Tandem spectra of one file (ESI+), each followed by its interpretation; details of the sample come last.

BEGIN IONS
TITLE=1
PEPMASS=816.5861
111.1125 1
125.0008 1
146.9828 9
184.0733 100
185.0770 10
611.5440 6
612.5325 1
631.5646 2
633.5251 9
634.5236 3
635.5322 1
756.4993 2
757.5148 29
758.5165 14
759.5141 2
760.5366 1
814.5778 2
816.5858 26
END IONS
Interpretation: Tentative composition C46H84NNaO7P+. Retention time: 9.0 min.
Peak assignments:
- 146.9828 C4H4O4P+
- 633.5251 C43H69O3+ (loss of C3H15NNaO4P)
- 757.5148 C43H75NaO7P+ (loss of C3H9N)
- 816.5858 C46H84NNaO7P+ (precursor)

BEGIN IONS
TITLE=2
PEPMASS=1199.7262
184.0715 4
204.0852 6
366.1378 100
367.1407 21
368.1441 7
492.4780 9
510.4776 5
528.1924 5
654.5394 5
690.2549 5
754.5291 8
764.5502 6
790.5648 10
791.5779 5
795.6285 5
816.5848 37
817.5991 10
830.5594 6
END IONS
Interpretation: Tentative composition C58H107N2O23+. Retention time: 9.0 min.
Ranked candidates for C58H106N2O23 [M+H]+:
- GA1 d18:1/14:0, CCCCCCCCCCCCCC=CC(O)C(COC1OC(CO)C(OC2OC(CO)C(OC3OC(CO)C(O)C(OC4OC(CO)C(O)C(O)C4O)C3NC(C)=O)C(O)C2O)C(O)C1O)NC(=O)CCCCCCCCCCCCC, p=10%
- GA1 d20:1/12:0, CCCCCCCCCCCCCCCC=CC(O)C(COC1OC(CO)C(OC2OC(CO)C(OC3OC(CO)C(O)C(OC4OC(CO)C(O)C(O)C4O)C3NC(C)=O)C(O)C2O)C(O)C1O)NC(=O)CCCCCCCCCCC, p=9%
- GA1 d18:0/36:5, CCCCC=CCCCCCCCC(=O)NC(COC1OC(CO)C(OC2OC(CO)C(OC3OC(CO)C(O)C(OC4OC(CO)C(O)C(O)C4O)C3NC(C)=O)C(O)C2O)C(O)C1O)C(O)CCCCCCCCCCCCCCC, p=5%
- Gb4Cer d18:1/14:0, CCCCCCCCCCCCCC=CC(O)C(COC1OC(CO)C(OC2OC(CO)C(OC3OC(CO)C(O)C(OC4OC(CO)C(O)C(O)C4NC(C)=O)C3O)C(O)C2O)C(O)C1O)NC(=O)CCCCCCCCCCCCC, p=5%
- Gb4Cer d18:0/14:1, CCCCC=CCCCCCCCC(=O)NC(COC1OC(CO)C(OC2OC(CO)C(OC3OC(CO)C(O)C(OC4OC(CO)C(O)C(O)C4NC(C)=O)C3O)C(O)C2O)C(O)C1O)C(O)CCCCCCCCCCCCCCC, p=5%
- other, p=66%
Peak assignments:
- 204.0852 C8H14NO5+
- 366.1378 C14H24NO10+
- 492.4780 C32H62NO2+
- 754.5291 C38H76NO13+
- 764.5502 C40H78NO12+
- 790.5648 C42H80NO12+
- 791.5779 C45H79N2O9+
- 816.5848 C44H82NO12+
- 830.5594 C44H80NO13+

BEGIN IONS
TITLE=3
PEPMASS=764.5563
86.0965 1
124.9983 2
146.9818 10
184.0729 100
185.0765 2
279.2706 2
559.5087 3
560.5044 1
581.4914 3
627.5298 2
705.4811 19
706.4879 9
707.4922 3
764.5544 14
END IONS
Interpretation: Tentative composition C42H80NNaO7P+. Retention time: 9.1 min.
Peak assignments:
- 146.9818 C2H5NaO4P+
- 705.4811 C39H71NaO7P+ (loss of C3H9N)
- 764.5544 C42H80NNaO7P+ (precursor)

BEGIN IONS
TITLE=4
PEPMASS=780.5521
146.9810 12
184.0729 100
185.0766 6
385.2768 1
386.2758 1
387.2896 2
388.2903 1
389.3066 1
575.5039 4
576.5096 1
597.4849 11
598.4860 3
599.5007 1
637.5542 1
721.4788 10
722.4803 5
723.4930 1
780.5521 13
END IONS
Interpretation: Tentative composition C42H80NNaO8P+. Retention time: 9.1 min.
Peak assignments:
- 146.9810 C2H5NaO4P+
- 575.5039 C37H67O4+
- 721.4788 C39H71NaO8P+ (loss of C3H9N)
- 780.5521 C42H80NNaO8P+ (precursor)

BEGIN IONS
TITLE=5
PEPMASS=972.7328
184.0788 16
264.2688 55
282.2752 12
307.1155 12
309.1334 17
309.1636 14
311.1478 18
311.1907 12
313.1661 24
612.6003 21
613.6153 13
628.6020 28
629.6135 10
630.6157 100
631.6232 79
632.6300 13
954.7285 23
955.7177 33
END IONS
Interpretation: C54H102NO13+; most likely C54H101NO13 as [M+H]+. No structure assigned. Retention time: 9.1 min.
Peak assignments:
- 264.2688 C18H34N+
- 307.1155 C16H19O6+
- 309.1334 C16H21O6+
- 309.1636 C24H21+
- 311.1478 C16H23O6+
- 313.1661 C19H23NO3+•
- 613.6153 C42H79NO+•
- 628.6020 C42H78NO2+
- 630.6157 C42H80NO2+
- 632.6300 C42H82NO2+

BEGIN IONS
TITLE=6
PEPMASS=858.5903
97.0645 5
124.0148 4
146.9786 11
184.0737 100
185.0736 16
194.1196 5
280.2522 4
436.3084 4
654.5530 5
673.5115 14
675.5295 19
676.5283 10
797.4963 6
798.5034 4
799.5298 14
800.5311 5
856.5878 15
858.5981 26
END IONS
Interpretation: Tentatively the lipid PC 42:9 (C50H82NO8P, [M+H]+). What was isolated is the M+2 isotope of that ion. Retention time: 9.2 min.

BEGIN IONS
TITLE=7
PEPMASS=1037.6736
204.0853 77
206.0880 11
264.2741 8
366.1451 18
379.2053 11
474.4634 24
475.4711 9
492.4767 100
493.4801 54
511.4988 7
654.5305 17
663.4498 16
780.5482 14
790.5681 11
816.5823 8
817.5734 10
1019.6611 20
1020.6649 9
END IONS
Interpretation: Tentative composition C52H97N2O18+. Retention time: 9.3 min.
Ranked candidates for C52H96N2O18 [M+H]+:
- GA2 d18:1/14:0, CCCCCCCCCCCCCC=CC(O)C(COC1OC(CO)C(OC2OC(CO)C(OC3OC(CO)C(O)C(O)C3NC(C)=O)C(O)C2O)C(O)C1O)NC(=O)CCCCCCCCCCCCC, p=7%
- GA2 d20:1/12:0, CCCCCCCCCCCCCCCC=CC(O)C(COC1OC(CO)C(OC2OC(CO)C(OC3OC(CO)C(O)C(O)C3NC(C)=O)C(O)C2O)C(O)C1O)NC(=O)CCCCCCCCCCC, p=6%
- other, p=87%
Peak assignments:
- 204.0853 C8H14NO5+
- 366.1451 C22H22O5+•
- 474.4634 C32H60NO+
- 492.4767 C32H62NO2+
- 511.4988 C35H63N2+
- 654.5305 C38H72NO7+
- 790.5681 C42H80NO12+
- 816.5823 C44H82NO12+
- 1019.6611 C52H95N2O17+ (loss of H2O)

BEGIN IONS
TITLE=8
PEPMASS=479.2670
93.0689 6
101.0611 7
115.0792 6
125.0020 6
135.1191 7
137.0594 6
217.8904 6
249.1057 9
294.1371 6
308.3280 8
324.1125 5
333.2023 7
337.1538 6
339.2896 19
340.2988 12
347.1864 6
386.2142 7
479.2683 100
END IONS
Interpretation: Tentative composition C28H41NaO3P+. Another ion of the same compound would help confirm this. Retention time: 9.3 min.

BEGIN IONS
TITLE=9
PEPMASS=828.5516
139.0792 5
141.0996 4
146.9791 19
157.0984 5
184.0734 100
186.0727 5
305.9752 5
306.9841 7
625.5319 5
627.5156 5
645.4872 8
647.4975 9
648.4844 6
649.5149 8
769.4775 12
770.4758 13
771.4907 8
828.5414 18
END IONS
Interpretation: Likely the lipid PC 40:9 (C48H78NO8P, [M+H]+). Retention time: 9.5 min.
Peak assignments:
- 184.0734 C5H15NO4P+
- 647.4975 C36H72O7P+ (loss of C12H7NO)
- 769.4775 C45H70O8P+ (loss of C3H9N)
- 770.4758 C44H69NO8P+ (loss of C4H10)
- 771.4907 C45H72O8P+ (loss of C3H7N)

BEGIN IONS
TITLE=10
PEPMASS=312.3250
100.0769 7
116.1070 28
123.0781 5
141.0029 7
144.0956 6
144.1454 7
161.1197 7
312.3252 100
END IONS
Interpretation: Tentative composition C20H42NO+. Retention time: 9.6 min.

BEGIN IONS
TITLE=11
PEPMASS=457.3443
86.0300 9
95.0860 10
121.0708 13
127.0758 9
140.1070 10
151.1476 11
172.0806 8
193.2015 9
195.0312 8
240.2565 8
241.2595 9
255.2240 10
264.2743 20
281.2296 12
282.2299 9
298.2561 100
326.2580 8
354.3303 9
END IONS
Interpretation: C25H49N2O3S+; most likely C25H48N2O3S as [M+H]+. No structure assigned. This scan alone may not settle the call. Retention time: 9.6 min.
Peak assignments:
- 95.0860 C7H11+
- 127.0758 C7H11O2+
- 140.1070 C8H14NO+
- 151.1476 C11H19+
- 281.2296 C18H33S+ (loss of C7H16N2O3)
- 298.2561 C18H36NS+ (loss of C7H13NO3)

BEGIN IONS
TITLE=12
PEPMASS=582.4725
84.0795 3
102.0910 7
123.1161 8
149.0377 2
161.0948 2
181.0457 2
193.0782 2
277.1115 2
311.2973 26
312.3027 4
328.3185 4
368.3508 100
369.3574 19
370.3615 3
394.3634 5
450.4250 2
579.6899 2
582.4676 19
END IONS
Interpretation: Tentative composition C34H64NO6+. This scan alone may not settle the call. Retention time: 9.7 min.
Peak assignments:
- 102.0910 C5H12NO+
- 123.1161 C9H15+
- 368.3508 C23H46NO2+
- 582.4676 C34H64NO6+ (precursor)

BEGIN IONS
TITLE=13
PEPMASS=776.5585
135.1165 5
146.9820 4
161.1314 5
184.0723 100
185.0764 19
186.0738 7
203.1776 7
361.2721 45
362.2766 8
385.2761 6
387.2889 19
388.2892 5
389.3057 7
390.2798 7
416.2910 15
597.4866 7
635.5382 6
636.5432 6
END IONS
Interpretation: Tentative composition C45H79NO7P+. Retention time: 9.8 min.
Peak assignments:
- 135.1165 C10H15+
- 161.1314 C12H17+
- 184.0723 C5H15NO4P+
- 361.2721 C23H37O3+
- 387.2889 C25H39O3+
- 389.3057 C25H41O3+
- 390.2798 C27H36NO+
- 416.2910 C22H43NO4P+
- 635.5382 C43H71O3+ (loss of C2H8NO4P)

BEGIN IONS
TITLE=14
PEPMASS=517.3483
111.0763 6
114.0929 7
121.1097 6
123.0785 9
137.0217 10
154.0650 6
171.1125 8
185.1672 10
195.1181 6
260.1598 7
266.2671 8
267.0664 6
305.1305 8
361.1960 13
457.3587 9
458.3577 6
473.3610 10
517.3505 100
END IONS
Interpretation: Tentative composition C31H49O6+. This scan alone may not settle the call. Retention time: 9.8 min.

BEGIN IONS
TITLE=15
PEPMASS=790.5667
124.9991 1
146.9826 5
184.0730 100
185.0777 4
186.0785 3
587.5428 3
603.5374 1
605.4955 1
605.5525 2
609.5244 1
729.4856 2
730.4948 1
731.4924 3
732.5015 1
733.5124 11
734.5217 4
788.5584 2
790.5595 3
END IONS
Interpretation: Tentative composition C44H82NNaO7P+. This scan alone may not settle the call. Retention time: 9.8 min.
Peak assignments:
- 733.5124 C41H75NaO7P+ (loss of C3H7N)

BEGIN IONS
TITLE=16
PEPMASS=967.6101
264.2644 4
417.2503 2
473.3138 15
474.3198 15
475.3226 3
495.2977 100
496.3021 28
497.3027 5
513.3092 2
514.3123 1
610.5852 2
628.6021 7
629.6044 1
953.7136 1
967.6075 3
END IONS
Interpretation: Tentative composition C58H90NaO6P2+. Likely class: Benzene and substituted derivatives. Another ion of the same compound would help confirm this. Retention time: 9.8 min.

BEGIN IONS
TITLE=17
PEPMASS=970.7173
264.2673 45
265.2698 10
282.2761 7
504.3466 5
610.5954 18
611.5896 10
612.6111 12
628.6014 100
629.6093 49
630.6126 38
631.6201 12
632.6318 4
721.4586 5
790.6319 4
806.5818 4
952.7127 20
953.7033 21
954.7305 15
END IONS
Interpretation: C54H100NO13+; most likely C54H99NO13 as [M+H]+. No structure assigned. Likely class: Sphingolipids. This scan alone may not settle the call. Retention time: 9.8 min.
Peak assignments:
- 264.2673 C18H34N+
- 504.3466 C33H46NO3+
- 628.6014 C42H78NO2+
- 632.6318 C42H82NO2+
- 790.6319 C51H84NO5+ (loss of C3H16O8)

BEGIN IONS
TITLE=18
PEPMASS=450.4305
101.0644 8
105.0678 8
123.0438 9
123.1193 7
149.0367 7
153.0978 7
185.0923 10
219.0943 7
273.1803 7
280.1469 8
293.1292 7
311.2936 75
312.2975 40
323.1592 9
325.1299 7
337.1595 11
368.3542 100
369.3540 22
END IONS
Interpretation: Tentative composition C29H56NO2+. This scan alone may not settle the call. Retention time: 9.9 min.

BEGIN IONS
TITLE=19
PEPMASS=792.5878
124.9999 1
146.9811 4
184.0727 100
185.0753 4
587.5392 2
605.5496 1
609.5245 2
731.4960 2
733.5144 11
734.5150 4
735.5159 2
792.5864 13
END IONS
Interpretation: Tentative composition C46H83NO7P+. This scan alone may not settle the call. Retention time: 9.9 min.
Peak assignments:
- 184.0727 C5H15NO4P+
- 733.5144 C43H74O7P+ (loss of C3H9N)
- 792.5864 C46H83NO7P+ (precursor)

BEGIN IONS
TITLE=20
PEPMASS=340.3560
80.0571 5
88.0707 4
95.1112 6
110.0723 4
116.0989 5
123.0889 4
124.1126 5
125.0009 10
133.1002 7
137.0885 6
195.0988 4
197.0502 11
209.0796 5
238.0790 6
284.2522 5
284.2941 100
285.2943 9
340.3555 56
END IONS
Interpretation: C22H46NO+; most likely C22H45NO as [M+H]+. No structure assigned. Retention time: 10.0 min.
Ranked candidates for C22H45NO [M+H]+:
- N-butyloctadecanamide, CCCCCCCCCCCCCCCCCC(=O)NCCCC, p=34%
- other, p=66%
Peak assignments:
- 124.1126 C8H14N+
- 284.2941 C18H38NO+ (loss of C4H8)
- 340.3555 C22H46NO+ (precursor)

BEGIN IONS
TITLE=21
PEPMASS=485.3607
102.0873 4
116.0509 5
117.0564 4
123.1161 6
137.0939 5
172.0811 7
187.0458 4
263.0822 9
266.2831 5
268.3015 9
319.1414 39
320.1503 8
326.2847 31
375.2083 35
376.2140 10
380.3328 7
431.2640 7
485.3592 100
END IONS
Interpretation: The ion is C31H49O4+. This scan alone may not settle the call. Retention time: 10.0 min.

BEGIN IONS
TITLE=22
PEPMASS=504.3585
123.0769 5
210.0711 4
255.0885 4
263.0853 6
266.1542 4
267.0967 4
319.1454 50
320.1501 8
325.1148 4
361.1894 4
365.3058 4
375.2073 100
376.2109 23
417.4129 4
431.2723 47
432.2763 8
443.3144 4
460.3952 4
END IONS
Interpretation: Tentative composition C32H46N3O2+. Retention time: 10.1 min.

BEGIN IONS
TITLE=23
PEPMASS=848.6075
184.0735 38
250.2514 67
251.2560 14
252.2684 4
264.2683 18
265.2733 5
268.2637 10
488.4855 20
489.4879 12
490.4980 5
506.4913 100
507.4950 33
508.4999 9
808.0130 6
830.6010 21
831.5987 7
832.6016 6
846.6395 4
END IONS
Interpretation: No confident formula. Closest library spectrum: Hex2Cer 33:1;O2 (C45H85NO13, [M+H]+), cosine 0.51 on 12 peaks; too weak to name it. Retention time: 10.1 min.

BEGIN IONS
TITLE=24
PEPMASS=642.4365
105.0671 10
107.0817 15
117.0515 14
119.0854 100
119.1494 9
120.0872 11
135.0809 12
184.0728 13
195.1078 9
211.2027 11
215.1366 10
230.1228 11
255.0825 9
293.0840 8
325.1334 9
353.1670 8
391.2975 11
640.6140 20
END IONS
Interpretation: Small ions: 135.0809 C9H11O+, 119.0854 C9H11+. No confident formula. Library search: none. Retention time: 10.1 min.

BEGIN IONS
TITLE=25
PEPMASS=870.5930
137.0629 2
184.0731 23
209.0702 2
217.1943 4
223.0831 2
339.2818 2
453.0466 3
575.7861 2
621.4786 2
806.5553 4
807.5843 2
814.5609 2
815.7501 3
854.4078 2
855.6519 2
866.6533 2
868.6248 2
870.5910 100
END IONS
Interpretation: Tentative composition C49H86NNaO8P+. Another ion of the same compound would help confirm this. Retention time: 10.1 min.
Peak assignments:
- 217.1943 C16H25+
- 870.5910 C49H86NNaO8P+ (precursor)

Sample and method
Species: Homo sapiens
Acquired on: maXis
Study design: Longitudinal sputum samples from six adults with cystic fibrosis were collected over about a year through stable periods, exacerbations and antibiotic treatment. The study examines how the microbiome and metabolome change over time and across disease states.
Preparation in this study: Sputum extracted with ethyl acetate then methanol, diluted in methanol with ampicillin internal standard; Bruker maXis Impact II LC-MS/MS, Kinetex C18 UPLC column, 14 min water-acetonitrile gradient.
Run details: method: Bruker maXis Impact II, C18 reversed-phase LC-MS/MS; extract: ethyl acetate and methanol; clinical group: cystic fibrosis; material: sputum
Dataset: Longitudinal CF Sputum Samples
Keywords: Cystic Fibrosis
Repository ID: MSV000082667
